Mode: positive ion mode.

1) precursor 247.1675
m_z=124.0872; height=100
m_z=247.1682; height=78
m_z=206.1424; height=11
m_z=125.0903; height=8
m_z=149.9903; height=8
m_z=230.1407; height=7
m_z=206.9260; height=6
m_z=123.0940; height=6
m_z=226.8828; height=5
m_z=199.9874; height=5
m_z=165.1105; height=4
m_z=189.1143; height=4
The ion is C12H19N6+. A better scan would help confirm this. Estimated probability 0.94. tR 10.0 min.

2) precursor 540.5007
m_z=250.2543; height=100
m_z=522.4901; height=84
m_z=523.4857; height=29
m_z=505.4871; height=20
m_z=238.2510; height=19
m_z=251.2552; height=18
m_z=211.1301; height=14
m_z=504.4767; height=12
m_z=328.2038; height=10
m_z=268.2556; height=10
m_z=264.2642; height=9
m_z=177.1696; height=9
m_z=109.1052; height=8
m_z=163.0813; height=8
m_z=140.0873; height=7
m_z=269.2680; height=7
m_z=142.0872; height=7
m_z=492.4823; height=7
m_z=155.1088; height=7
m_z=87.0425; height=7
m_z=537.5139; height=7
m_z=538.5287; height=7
Mass differences fit H2O to 522.4901, 2 H2O to 504.4767. Fragments: 522.4901 C33H64NO3+, 504.4767 C33H62NO2+, 250.2543 C17H32N+, 238.2510 C16H32N+. Ion formula probably C33H66NO4+. Estimated probability 0.84. tR 9.3 min.

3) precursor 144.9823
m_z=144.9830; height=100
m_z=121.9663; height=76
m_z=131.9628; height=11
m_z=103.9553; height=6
Likely inorganic or metal-containing ion. Estimated probability 0.80. tR 9.3 min.

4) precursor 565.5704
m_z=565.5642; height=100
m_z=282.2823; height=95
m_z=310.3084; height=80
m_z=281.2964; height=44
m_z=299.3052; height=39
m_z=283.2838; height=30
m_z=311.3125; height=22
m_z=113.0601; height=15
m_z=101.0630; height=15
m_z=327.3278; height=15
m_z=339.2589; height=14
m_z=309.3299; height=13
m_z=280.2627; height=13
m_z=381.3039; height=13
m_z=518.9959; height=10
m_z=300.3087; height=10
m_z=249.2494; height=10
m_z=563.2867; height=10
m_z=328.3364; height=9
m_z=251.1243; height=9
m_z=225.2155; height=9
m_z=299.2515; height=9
The ion is C36H73N2O2+. A better scan would help confirm this. tR 9.8 min.

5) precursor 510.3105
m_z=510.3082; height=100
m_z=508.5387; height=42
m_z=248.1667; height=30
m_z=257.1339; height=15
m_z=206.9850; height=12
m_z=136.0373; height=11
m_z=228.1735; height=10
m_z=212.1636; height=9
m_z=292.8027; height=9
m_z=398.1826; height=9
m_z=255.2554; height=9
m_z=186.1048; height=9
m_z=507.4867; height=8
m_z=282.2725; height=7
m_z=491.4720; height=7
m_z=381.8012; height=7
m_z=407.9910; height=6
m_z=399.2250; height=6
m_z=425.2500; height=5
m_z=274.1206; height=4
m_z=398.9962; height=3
Ion formula probably C33H40N3O2+. A better scan would help confirm this. tR 9.9 min.

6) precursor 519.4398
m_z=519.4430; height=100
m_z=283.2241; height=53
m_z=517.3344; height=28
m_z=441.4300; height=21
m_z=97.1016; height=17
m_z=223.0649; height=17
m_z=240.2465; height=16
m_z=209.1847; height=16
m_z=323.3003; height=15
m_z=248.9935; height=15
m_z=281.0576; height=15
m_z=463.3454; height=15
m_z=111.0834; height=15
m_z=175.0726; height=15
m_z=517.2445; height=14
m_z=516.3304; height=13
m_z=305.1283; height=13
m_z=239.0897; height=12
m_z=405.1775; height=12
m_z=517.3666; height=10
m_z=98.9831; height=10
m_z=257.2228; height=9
Ion formula probably C33H59O4+. tR 9.6 min.

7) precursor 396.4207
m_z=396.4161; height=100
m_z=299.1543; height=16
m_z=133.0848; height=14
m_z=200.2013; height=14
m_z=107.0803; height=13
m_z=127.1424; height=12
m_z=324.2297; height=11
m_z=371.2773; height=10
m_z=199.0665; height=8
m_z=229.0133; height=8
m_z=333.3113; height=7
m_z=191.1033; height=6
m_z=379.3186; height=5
Ion formula probably C26H54NO+. A better scan would help confirm this. tR 9.5 min.

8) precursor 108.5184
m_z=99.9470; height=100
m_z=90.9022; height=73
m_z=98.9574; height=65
Likely inorganic or metal-containing ion. A better scan would help confirm this. Estimated probability 0.78. tR 10.0 min.

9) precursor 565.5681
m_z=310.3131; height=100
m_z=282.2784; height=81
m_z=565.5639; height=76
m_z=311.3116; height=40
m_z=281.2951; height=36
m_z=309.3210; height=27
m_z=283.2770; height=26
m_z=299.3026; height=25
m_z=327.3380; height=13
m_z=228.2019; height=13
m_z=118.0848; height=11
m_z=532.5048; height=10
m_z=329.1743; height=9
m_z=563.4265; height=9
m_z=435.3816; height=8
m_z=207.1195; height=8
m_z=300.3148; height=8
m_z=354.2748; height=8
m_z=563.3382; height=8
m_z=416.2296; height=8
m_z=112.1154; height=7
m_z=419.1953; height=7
The ion is C36H73N2O2+. A better scan would help confirm this. tR 9.7 min.

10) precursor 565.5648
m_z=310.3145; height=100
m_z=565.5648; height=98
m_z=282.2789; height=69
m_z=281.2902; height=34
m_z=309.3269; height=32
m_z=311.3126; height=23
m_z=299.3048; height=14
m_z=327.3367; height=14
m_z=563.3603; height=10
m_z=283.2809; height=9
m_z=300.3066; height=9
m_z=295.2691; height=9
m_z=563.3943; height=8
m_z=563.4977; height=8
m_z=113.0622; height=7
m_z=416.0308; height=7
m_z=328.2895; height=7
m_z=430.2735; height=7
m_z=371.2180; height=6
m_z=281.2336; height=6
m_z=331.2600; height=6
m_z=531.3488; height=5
The ion is C36H73N2O2+. A better scan would help confirm this. tR 9.7 min.

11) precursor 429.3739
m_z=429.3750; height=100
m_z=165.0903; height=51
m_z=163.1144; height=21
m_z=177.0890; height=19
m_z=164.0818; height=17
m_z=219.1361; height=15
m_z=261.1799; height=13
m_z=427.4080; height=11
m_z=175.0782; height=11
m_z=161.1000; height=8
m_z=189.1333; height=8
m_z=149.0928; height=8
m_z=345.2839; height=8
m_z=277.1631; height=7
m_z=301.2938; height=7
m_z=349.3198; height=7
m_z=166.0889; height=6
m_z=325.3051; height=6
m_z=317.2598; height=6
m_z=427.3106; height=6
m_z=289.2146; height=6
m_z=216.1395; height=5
Ion formula probably C29H49O2+. tR 9.7 min.

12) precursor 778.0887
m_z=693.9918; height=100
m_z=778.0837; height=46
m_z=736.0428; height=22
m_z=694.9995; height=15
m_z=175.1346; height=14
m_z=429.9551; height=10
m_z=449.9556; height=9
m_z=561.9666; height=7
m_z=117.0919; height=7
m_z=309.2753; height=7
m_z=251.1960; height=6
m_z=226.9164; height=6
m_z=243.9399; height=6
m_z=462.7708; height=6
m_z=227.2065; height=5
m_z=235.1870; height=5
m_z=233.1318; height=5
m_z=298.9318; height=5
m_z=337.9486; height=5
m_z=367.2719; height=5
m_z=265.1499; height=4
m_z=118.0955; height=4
Mass differences fit C3H6 to 736.0428. Low-mass fragments fit 117.0919 C6H13O2+. tR 9.4 min.

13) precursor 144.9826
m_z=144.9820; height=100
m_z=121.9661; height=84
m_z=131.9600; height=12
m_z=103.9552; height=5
Ion formula probably C5H2N2NaS+. A better scan would help confirm this. tR 9.8 min.

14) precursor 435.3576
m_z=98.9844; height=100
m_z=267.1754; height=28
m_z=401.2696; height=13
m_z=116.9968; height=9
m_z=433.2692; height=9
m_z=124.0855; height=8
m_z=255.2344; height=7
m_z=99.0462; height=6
C24H52O4P+; most likely C24H51O4P as [M+H]+. No structure assigned. A better scan would help confirm this. Estimated probability 0.83. tR 9.4 min.
Chance of each structure for C24H51O4P [M+H]+: Tris(2-ethylhexyl)phosphate, CCCCC(CC)COP(=O)(OCC(CC)CCCC)OCC(CC)CCCC 0.23; didodecyl hydrogen phosphate, CCCCCCCCCCCCOP(=O)(O)OCCCCCCCCCCCC 0.04; something else 0.73

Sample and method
Source: Homo sapiens
Mass spectrometer: maXis
Preparation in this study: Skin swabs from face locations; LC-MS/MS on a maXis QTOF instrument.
Material: facial skin swab
Treatment: Colgate facial cleanser
Time: day 14, 88 hours after use
Project: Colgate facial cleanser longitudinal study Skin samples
Keywords: Facial cleanser, skin, temporal
